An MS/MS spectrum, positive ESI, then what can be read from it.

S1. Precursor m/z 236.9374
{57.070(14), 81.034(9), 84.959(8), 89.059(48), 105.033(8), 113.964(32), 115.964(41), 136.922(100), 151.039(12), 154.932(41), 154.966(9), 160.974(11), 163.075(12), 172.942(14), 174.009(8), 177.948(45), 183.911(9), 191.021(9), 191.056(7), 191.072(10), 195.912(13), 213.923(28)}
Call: Reads as inorganic or metal-containing ion. RT 7.7 min.

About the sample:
Organisms in the study include: Aspergillaceae sp., Meruliaceae sp.
MS platform: Q Exactive Plus
Sample: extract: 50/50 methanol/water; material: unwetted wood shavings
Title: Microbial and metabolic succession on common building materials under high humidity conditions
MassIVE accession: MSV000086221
